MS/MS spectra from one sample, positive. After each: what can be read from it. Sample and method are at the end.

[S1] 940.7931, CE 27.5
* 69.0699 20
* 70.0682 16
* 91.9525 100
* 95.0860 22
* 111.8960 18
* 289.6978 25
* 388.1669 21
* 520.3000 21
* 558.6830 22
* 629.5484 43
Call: Low-mass fragments fit 95.0860 C7H11+, 69.0699 C5H9+. Formula: undetermined. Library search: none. Retention time: 20.1 min.

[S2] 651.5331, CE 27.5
* 67.0548 78 <C5H7+>
* 69.0704 40 <C5H9+>
* 81.0701 97 <C6H9+>
* 91.0543 43 <C7H7+>
* 91.9523 56
* 93.0701 58 <C7H9+>
* 95.0859 100 <C7H11+>
* 105.0704 44 <C8H9+>
* 109.1016 40 <C8H13+>
* 651.5336 33 <precursor>
Call: Best ion formula, uncertain: C43H71O4+. Retention time: 20.1 min.

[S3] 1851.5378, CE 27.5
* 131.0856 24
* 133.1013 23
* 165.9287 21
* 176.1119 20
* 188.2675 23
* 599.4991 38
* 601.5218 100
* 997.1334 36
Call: Best ion formula, uncertain: C120H204NO12+. Another ion of the same compound would help confirm this. Much of the strong signal is not assigned to this ion. Retention time: 20.1 min.

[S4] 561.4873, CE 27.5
* 57.0704 44 <C4H9+>
* 69.0703 33 <C5H9+>
* 71.0859 38 <C5H11+>
* 81.0703 73 <C6H9+>
* 85.1016 32 <C6H13+>
* 91.9509 100
* 95.0860 87 <C7H11+>
* 109.1015 50 <C8H13+>
* 123.1175 33 <C9H15+>
* 561.4910 66 <precursor>
Call: Composition C36H65O4+; not identified further. This scan alone may not settle the call. (p = 0.97). Retention time: 20.1 min.

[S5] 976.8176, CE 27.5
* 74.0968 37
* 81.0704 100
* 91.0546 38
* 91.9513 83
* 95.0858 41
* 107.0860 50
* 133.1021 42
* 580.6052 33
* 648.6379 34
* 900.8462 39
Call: Low-mass fragments fit 133.1021 C10H13+, 107.0860 C8H11+, 95.0858 C7H11+, 91.0546 C7H7+, 81.0704 C6H9+, 74.0968 C4H12N+. Commonly read as 91.0546 (benzyl or tropylium), though other structures fit. Formula: undetermined. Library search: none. Retention time: 20.2 min.

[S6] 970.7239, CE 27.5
* 81.0702 35 <C6H9+>
* 91.0544 57 <C7H7+>
* 91.9477 46
* 91.9540 100
* 93.0702 42 <C7H9+>
* 95.0859 64 <C7H11+>
* 119.0864 43 <C9H11+>
* 131.0862 50 <C10H11+>
* 133.1017 47 <C10H13+>
* 902.7348 95
Call: Best ion formula, uncertain: C60H101KNO6+. Another ion of the same compound would help confirm this. (p = 0.71) The spectrum may be mixed. Retention time: 20.2 min.

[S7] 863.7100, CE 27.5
* 81.0702 7 <C6H9+>
* 91.9505 25
* 95.0860 6 <C7H11+>
* 109.1018 6 <C8H13+>
* 561.4879 13
* 583.4714 24
* 585.4889 7
* 599.5020 9
* 621.4843 14 <C39H66NaO4+>
* 863.7120 100 <precursor>
Call: Composition C54H96NaO6+; not identified further. Likely class: Glycerolipids. (p = 0.99). Retention time: 20.2 min.

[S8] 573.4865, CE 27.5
* 57.0703 43 <C4H9+>
* 67.0546 46 <C5H7+>
* 71.0858 42 <C5H11+>
* 81.0701 100 <C6H9+>
* 83.0858 49 <C6H11+>
* 91.9529 86
* 95.0860 76 <C7H11+>
* 109.1016 45 <C8H13+>
* 121.1018 51 <C9H13+>
* 573.4888 57 <precursor>
Call: Best ion formula, uncertain: C37H65O4+. This spectrum alone may not be enough to confirm it. (p = 0.59). Retention time: 20.2 min.

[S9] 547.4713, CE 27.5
* 67.0546 52 <C5H7+>
* 69.0702 57 <C5H9+>
* 81.0703 83 <C6H9+>
* 83.0858 83 <C6H11+>
* 91.9518 100
* 95.0859 67 <C7H11+>
* 97.1017 59 <C7H13+>
* 109.1018 63 <C8H13+>
* 121.1018 70 <C9H13+>
* 547.4734 42 <precursor>
Call: Best ion formula, uncertain: C35H63O4+. (p = 0.56). Retention time: 20.2 min.

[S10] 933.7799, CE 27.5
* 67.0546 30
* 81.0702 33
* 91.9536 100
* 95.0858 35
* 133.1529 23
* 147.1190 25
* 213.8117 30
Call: Best ion formula, uncertain: C60H102NO6+. The selected precursor is its M+1 isotope peak. Retention time: 20.2 min.

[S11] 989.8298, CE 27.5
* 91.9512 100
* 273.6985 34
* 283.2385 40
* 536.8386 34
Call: Composition C63H109N2O6+; not identified further. Another ion of the same compound would help confirm this. Much of the strong signal is not assigned to this ion. Retention time: 20.2 min.

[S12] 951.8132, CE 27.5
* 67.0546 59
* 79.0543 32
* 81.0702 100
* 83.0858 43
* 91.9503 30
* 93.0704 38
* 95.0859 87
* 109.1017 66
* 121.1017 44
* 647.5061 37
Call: Low-mass fragments fit 121.1017 C9H13+, 109.1017 C8H13+, 95.0859 C7H11+, 93.0704 C7H9+, 83.0858 C6H11+, 81.0702 C6H9+, 79.0543 C6H7+, 67.0546 C5H7+. Formula: undetermined. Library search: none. Retention time: 20.2 min.

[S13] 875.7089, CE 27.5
* 67.0546 35 <C5H7+>
* 81.0702 63 <C6H9+>
* 83.0857 38 <C6H11+>
* 95.0858 68 <C7H11+>
* 121.1014 35 <C9H13+>
* 575.4979 58
* 576.5048 59
* 577.5137 39
* 604.5319 37
* 875.7131 100 <precursor>
Call: C55H96NaO6+; most likely C55H96O6 as [M+Na]+. No structure assigned. Likely class: Glycerolipids. This scan alone may not settle the call. (p = 0.86). Retention time: 20.2 min.

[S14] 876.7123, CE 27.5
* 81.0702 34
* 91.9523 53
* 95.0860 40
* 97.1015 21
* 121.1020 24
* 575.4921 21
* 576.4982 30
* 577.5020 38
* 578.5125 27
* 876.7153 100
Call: Low-mass fragments fit 121.1020 C9H13+, 97.1015 C7H13+, 95.0860 C7H11+, 81.0702 C6H9+. Formula: undetermined. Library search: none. Retention time: 20.3 min.

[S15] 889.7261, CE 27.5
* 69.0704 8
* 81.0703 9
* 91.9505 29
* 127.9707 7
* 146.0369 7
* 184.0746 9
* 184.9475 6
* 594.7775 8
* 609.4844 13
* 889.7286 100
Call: Composition C56H98NaO6+; not identified further. Another ion of the same compound would help confirm this. Retention time: 20.3 min.

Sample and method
Sample origin: Mus musculus
Mass spectrometer: Thermo Q Exactive Orbitrap
Material: blood plasma
Treatment: dimethyl fumarate
Medium: control diet
Sample: chromatography: Reversed phase; Thermo Acclaim C30 (150 x 2.1mm,3um)
Data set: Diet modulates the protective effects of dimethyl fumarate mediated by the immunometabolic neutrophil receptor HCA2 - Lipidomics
